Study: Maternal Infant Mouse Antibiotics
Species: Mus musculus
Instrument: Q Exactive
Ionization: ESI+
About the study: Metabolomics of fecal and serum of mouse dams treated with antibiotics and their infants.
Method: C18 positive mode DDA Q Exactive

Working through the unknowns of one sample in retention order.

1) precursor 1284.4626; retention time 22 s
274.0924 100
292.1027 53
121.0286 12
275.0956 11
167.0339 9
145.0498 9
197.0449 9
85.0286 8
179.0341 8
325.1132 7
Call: By mass alone: 145.0498 C6H9O4+, 85.0286 C4H5O2+.

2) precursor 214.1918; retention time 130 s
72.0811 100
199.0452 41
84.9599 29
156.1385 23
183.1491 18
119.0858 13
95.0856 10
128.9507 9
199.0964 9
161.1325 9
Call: Losses from the precursor: CH5N to 183.1491. By mass alone: 156.1385 C9H18NO+, 95.0856 C7H11+, 72.0811 C4H10N+.

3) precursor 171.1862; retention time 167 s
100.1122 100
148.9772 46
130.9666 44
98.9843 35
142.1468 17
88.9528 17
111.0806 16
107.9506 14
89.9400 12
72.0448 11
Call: Ion C10H23N2+, likely [M+H]+ of C10H22N2; structure open. Much of the strong signal is not assigned to this ion.

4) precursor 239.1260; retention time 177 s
105.0336 100 C7H5O+
163.0756 48
149.0601 43
59.0497 35 C3H7O+
58.0656 14
90.9768 14
123.0806 13 C8H11O+
89.0599 12 C4H9O2+
137.0598 10 C8H9O2+
60.0813 9
Call: Ion formula probably C11H20NaO4+. Another ion of the same compound would help confirm this. Confidence 0.63.

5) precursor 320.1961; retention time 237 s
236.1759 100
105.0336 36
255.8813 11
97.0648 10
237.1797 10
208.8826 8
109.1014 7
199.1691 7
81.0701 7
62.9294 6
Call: By mass alone: 109.1014 C8H13+, 97.0648 C6H9O+, 81.0701 C6H9+.

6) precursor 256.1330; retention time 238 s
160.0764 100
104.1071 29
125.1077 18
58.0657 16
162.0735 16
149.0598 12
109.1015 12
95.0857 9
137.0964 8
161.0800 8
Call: Ranked ion formulas (unconfirmed): C16H18NO2+ (77% of fragment height). By mass alone: 137.0964 C9H13O+, 125.1077 C7H13N2+, 109.1015 C8H13+, 104.1071 C5H14NO+, 95.0857 C7H11+, 58.0657 C3H8N+. Commonly read as 104.1071 (choline), though other structures fit.

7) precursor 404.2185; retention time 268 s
132.0447 100 C8H6NO+
150.0552 82 C8H8NO2+
262.1922 30 C15H24N3O+
106.0651 30 C7H8N+
265.1434 23 C15H21O4+
205.1228 17 C13H17O2+
331.1292 15 C17H19N2O5+
269.0925 13
287.1039 12 C15H15N2O4+
177.1276 10 C12H17O+
Call: Ion formula probably C21H30N3O5+. Confidence 0.74.

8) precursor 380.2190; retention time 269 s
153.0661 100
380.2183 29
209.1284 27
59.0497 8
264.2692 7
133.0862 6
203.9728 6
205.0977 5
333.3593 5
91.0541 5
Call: Ranked ion formulas (unconfirmed): C19H30N3O5+ (65% of fragment height). By mass alone: 153.0661 C7H9N2O2+, 133.0862 C6H13O3+, 59.0497 C3H7O+.

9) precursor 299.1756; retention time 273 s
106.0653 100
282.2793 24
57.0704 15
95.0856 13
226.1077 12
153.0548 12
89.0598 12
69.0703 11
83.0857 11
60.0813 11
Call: Ranked ion formulas (unconfirmed): C18H23N2O2+ (64% of fragment height). By mass alone: 106.0653 C7H8N+, 95.0856 C7H11+, 89.0598 C4H9O2+, 83.0857 C6H11+, 69.0703 C5H9+, 60.0813 C3H10N+, 57.0704 C4H9+.

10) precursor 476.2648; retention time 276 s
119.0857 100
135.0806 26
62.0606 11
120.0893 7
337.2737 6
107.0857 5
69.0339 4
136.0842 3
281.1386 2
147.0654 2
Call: Ranked ion formulas (unconfirmed): C26H38NO7+ (77% of fragment height). Assuming C26H38NO7+: fragment formulas: 135.0806 C9H11O+, 119.0857 C9H11+, 107.0857 C8H11+.

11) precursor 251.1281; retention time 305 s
133.0649 100 C9H9O+
134.0683 11
57.0703 6 C4H9+
194.1175 5
204.9290 4
121.1013 4
227.9445 3
138.0551 3
176.1069 3
95.0856 3
Call: Ion C14H19O4+, likely [M+H]+ of C14H18O4; structure open. Confidence 0.90.

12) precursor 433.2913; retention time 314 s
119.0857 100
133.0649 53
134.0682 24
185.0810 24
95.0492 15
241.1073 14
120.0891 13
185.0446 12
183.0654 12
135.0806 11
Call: Ranked ion formulas (unconfirmed): C21H41N2O7+ (79% of fragment height). By mass alone: 135.0806 C9H11O+, 119.0857 C9H11+, 95.0492 C6H7O+.

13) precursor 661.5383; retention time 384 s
95.0857 100 C7H11+
57.0704 83 C4H9+
81.0701 54 C6H9+
71.0859 54 C5H11+
109.1014 42 C8H13+
85.1014 42 C6H13+
67.0547 25 C5H7+
83.0857 22 C6H11+
341.1231 22
325.1283 18
Call: Ion C39H74NaO6+, likely [M+Na]+ of C39H74O6; structure open. Likely class: Glycerolipids. Confidence 0.95.

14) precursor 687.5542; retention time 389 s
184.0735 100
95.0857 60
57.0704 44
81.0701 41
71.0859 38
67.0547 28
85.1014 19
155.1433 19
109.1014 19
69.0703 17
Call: By mass alone: 155.1433 C10H19O+, 109.1014 C8H13+, 95.0857 C7H11+, 85.1014 C6H13+, 81.0701 C6H9+, 71.0859 C5H11+, 69.0703 C5H9+, 67.0547 C5H7+, 57.0704 C4H9+.

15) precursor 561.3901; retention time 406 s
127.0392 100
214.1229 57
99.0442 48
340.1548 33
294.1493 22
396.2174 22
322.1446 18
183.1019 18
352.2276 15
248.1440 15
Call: Ranked ion formulas (unconfirmed): C32H53N2O6+ (64% of fragment height). By mass alone: 127.0392 C6H7O3+, 99.0442 C5H7O2+.

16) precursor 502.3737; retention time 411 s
291.1957 100
337.2015 61
293.2114 50
171.1171 31 C13H15+
339.2169 30
235.1331 27 C14H19O3+
217.1225 27 C14H17O2+
189.1274 26 C13H17O+
145.1016 25 C11H13+
273.1852 24 C18H25O2+
Call: Ion formula probably C27H52NO7+. Another ion of the same compound would help confirm this. Confidence 0.72.

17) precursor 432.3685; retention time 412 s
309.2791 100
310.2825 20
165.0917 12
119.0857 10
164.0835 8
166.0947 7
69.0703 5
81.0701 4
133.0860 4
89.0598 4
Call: Ion C24H50NO5+, likely [M+NH4]+ of C24H46O5; structure open. Much of the strong signal is not assigned to this ion.

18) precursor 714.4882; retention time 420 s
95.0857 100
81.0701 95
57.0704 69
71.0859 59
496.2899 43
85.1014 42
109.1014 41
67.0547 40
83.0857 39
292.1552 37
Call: By mass alone: 109.1014 C8H13+, 95.0857 C7H11+, 85.1014 C6H13+, 83.0857 C6H11+, 81.0701 C6H9+, 71.0859 C5H11+, 67.0547 C5H7+, 57.0704 C4H9+.

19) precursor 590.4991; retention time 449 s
323.2950 100 C21H39O2+
59.0497 45 C3H7O+
324.2987 20
117.0911 12 C6H13O2+
95.0857 7 C7H11+
83.0858 6 C6H11+
69.0704 5 C5H9+
67.0547 5 C5H7+
300.7026 4
81.0701 4 C6H9+
Call: Ion C33H68NO7+, likely [M+NH4]+ of C33H64O7; structure open. Likely class: Fatty Acyls. Confidence 0.89.

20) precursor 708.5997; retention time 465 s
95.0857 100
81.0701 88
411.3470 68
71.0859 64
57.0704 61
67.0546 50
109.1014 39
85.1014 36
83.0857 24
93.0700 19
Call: By mass alone: 109.1014 C8H13+, 95.0857 C7H11+, 93.0700 C7H9+, 85.1014 C6H13+, 83.0857 C6H11+, 81.0701 C6H9+, 71.0859 C5H11+, 67.0546 C5H7+, 57.0704 C4H9+.

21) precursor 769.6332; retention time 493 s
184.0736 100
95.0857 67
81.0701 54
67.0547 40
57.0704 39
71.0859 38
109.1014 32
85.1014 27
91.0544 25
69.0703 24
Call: By mass alone: 109.1014 C8H13+, 95.0857 C7H11+, 91.0544 C7H7+, 85.1014 C6H13+, 81.0701 C6H9+, 71.0859 C5H11+, 69.0703 C5H9+, 67.0547 C5H7+, 57.0704 C4H9+. Commonly read as 91.0544 (benzyl or tropylium), though other structures fit.

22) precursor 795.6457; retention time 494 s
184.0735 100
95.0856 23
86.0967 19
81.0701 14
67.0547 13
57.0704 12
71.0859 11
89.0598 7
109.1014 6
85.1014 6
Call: By mass alone: 109.1014 C8H13+, 95.0856 C7H11+, 89.0598 C4H9O2+, 86.0967 C5H12N+, 85.1014 C6H13+, 81.0701 C6H9+, 71.0859 C5H11+, 67.0547 C5H7+, 57.0704 C4H9+.

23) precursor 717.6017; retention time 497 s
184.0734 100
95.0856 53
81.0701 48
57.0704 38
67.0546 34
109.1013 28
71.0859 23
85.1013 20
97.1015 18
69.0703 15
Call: By mass alone: 109.1013 C8H13+, 97.1015 C7H13+, 95.0856 C7H11+, 85.1013 C6H13+, 81.0701 C6H9+, 71.0859 C5H11+, 69.0703 C5H9+, 67.0546 C5H7+, 57.0704 C4H9+.

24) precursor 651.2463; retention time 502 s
274.0923 100 C11H16NO7+
292.1031 28 C11H18NO8+
184.0736 26 C9H12O4+•
167.0341 22 C8H7O4+
355.2836 16
121.0285 15 C7H5O2+
275.0957 13
197.0446 13 C9H9O5+
135.1171 10 C10H15+
95.0857 10 C7H11+
Call: [M+NH4]+ of C23H39NO19; probably Glycan 3'-Sialyllactose, CC(=O)NC1C(O)CC(OC2C(O)C(CO)OC(OC3C(CO)OC(O)C(O)C3O)C2O)(C(=O)O)OC1C(O)C(O)CO or a near isomer. Likely class: Organooxygen compounds. Confidence 0.77.
Possible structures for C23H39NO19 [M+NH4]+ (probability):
  Glycan 3'-Sialyllactose, CC(=O)NC1C(O)CC(OC2C(O)C(CO)OC(OC3C(CO)OC(O)C(O)C3O)C2O)(C(=O)O)OC1C(O)C(O)CO: 77%
  3'-Sialyllactose, CC(=O)NC1C(O)CC(OC2C(O)C(CO)OC(OC(C(O)CO)C(O)C(O)C=O)C2O)(C(=O)O)OC1C(O)C(O)CO: 5%
  other: 18%

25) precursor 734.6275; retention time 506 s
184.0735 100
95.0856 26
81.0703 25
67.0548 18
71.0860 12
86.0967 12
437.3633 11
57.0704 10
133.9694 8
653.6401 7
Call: By mass alone: 95.0856 C7H11+, 86.0967 C5H12N+, 81.0703 C6H9+, 71.0860 C5H11+, 67.0548 C5H7+, 57.0704 C4H9+.
